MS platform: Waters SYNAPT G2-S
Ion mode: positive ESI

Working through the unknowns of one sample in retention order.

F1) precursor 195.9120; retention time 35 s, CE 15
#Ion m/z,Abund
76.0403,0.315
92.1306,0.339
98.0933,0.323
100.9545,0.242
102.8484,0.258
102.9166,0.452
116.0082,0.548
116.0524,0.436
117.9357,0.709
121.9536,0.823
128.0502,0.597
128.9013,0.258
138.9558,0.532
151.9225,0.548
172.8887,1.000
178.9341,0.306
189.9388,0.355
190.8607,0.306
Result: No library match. No confident formula. Precursor loses CO2 to 151.9225.

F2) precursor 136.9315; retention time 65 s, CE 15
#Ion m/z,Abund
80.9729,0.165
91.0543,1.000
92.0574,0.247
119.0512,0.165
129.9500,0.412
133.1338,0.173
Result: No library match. No confident formula.

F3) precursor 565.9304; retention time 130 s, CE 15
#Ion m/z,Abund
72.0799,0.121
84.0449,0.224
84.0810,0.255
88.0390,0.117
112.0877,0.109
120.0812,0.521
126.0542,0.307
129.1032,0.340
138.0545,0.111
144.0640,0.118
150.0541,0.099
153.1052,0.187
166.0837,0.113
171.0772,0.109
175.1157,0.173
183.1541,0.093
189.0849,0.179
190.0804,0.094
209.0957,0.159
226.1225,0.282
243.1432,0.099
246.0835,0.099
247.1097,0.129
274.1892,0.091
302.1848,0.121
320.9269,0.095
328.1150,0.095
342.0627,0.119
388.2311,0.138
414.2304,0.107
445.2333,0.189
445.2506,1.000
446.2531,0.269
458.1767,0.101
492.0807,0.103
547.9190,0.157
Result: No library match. No confident formula. The spectrum may be mixed.

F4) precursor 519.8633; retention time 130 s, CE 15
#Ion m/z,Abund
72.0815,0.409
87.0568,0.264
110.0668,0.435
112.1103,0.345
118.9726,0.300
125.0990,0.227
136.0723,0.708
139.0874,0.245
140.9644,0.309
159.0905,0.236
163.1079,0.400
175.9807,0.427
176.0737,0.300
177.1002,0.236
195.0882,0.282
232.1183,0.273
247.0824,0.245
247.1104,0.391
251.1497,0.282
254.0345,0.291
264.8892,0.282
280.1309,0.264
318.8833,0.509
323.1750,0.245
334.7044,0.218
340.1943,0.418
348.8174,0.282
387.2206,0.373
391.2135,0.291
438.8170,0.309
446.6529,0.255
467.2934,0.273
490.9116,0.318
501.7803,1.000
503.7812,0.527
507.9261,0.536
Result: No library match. No confident formula. The spectrum may be mixed.

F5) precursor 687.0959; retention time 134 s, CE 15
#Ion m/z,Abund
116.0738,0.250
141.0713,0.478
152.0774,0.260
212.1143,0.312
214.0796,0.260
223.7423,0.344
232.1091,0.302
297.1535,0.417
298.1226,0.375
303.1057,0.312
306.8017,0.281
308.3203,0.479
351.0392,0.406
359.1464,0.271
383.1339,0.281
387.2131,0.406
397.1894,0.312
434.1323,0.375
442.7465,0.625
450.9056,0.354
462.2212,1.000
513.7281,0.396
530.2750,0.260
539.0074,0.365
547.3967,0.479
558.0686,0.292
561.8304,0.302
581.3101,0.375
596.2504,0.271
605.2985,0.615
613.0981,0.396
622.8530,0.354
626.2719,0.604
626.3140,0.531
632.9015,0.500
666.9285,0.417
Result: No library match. No confident formula. Precursor loses C2H2O3 to 613.0981. The spectrum may be mixed.

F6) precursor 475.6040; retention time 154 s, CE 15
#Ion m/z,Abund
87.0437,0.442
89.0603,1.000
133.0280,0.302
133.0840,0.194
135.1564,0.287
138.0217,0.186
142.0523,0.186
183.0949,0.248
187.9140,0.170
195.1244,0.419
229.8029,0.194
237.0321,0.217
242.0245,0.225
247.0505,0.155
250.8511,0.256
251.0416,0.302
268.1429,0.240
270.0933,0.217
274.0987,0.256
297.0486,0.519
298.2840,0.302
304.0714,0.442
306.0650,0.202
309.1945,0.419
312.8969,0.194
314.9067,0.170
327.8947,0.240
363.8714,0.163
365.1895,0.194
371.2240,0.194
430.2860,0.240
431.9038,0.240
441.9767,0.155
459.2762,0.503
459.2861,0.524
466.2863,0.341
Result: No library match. No confident formula. The spectrum may be mixed.

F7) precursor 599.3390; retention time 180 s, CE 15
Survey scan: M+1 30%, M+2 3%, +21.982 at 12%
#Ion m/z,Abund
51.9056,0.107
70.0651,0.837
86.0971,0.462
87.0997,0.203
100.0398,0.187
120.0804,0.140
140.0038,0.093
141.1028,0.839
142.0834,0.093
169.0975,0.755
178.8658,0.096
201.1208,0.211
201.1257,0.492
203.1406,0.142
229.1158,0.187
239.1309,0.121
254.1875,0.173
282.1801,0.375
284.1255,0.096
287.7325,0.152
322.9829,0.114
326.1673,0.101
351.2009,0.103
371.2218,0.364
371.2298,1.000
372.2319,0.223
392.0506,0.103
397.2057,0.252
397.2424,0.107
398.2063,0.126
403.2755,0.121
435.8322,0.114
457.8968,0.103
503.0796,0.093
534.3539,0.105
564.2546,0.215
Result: C27H47N6O9+; most likely C27H46N6O9 as [M+H]+. No structure assigned. This scan alone may not settle the call. Confidence 0.92.
Annotated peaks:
70.0651: C4H8N+
86.0971: C5H12N+
100.0398: C4H6NO2+
120.0804: C8H10N+
141.1028: C7H13N2O+
169.0975: C8H13N2O2+
201.1257: C12H15N3+•
203.1406: C9H19N2O3+
229.1158: C5H17N4O6+
254.1875: C13H24N3O2+
284.1255: C12H18N3O5+
371.2218: C23H31O4+
397.2057: C13H29N6O8+
403.2755: C25H33N5+•

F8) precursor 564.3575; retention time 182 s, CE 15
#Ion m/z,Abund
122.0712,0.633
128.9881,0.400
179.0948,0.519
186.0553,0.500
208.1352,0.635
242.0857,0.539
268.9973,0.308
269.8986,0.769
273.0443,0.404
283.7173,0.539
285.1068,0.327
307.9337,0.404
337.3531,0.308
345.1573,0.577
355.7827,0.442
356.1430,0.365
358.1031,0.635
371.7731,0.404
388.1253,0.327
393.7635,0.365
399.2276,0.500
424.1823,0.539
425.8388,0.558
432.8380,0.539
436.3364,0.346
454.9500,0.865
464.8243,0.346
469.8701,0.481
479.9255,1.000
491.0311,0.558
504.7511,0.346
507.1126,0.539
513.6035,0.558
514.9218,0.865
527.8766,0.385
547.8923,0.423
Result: Best ion formula, uncertain: C24H54NO13+. This scan alone may not settle the call. Much of the strong signal is not assigned to this ion. The spectrum may be mixed.

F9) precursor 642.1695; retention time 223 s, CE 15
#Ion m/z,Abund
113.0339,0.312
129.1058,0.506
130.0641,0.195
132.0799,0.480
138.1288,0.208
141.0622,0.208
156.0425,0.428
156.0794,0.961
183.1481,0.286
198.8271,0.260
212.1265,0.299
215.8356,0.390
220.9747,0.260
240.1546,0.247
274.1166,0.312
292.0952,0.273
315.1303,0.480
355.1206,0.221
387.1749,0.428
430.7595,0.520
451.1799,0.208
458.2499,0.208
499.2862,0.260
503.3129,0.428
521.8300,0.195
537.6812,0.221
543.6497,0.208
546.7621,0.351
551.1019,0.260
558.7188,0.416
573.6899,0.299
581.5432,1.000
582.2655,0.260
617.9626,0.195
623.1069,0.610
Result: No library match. No confident formula. The spectrum may be mixed.

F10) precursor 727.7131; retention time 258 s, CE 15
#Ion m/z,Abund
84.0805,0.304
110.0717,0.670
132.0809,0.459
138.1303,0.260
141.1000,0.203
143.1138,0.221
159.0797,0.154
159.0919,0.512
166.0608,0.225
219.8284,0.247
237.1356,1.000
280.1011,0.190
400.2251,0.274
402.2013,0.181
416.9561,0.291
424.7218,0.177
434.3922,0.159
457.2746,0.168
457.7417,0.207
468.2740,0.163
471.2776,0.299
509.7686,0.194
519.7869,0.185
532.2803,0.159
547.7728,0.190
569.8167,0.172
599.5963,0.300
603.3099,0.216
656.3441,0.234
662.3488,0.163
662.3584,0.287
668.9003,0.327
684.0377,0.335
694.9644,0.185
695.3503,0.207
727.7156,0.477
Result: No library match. No confident formula. The spectrum may be mixed.

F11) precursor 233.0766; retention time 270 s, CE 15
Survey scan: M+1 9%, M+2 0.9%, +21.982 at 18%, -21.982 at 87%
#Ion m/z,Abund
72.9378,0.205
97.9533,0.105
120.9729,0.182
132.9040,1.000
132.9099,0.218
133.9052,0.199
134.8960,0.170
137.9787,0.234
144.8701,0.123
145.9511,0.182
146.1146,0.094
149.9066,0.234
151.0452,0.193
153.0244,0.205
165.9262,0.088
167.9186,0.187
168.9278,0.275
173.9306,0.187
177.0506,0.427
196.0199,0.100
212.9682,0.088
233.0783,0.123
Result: Likely inorganic or metal-containing ion. This scan alone may not settle the call. Confidence 0.77.

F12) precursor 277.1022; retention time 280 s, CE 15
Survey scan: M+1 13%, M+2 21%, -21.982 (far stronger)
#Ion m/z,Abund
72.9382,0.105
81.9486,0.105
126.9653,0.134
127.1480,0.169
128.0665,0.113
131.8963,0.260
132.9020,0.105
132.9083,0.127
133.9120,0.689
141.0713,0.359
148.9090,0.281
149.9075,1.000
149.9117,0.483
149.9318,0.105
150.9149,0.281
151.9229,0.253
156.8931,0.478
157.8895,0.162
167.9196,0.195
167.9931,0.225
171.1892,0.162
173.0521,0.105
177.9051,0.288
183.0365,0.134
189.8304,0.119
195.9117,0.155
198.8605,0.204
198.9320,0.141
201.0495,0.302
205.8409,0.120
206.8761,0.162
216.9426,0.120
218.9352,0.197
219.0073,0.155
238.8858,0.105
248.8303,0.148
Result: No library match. No confident formula.

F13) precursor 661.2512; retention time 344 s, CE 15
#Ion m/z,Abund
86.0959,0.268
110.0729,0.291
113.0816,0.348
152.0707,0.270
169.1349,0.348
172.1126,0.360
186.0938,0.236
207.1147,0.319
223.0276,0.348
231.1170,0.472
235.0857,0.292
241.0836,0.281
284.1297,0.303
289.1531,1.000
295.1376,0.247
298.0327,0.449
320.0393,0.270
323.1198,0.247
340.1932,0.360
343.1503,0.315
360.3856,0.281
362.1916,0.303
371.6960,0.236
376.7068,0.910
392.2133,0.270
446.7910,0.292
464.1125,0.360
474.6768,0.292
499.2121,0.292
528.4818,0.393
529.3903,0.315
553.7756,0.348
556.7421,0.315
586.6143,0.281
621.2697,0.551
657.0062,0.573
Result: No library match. No confident formula. The spectrum may be mixed.

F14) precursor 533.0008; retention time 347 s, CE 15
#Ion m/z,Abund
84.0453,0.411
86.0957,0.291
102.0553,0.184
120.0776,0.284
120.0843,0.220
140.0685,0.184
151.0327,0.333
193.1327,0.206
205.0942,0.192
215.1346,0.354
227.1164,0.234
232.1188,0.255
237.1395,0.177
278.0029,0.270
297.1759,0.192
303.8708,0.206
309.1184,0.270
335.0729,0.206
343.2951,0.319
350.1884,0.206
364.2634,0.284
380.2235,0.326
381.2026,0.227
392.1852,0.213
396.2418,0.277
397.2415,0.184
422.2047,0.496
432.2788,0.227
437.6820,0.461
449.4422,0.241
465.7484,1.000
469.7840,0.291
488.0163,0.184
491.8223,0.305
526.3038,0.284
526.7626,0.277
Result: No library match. No confident formula. The spectrum may be mixed.

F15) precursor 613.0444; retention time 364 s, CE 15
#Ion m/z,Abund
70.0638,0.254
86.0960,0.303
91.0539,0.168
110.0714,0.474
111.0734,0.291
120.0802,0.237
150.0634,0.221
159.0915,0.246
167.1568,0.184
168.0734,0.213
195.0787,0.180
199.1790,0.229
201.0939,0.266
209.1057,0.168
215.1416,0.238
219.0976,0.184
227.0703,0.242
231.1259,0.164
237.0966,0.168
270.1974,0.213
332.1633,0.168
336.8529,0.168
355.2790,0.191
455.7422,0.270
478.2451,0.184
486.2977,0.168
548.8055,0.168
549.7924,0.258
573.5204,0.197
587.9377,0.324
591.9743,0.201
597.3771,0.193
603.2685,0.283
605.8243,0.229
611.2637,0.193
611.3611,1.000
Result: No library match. No confident formula. The spectrum may be mixed.
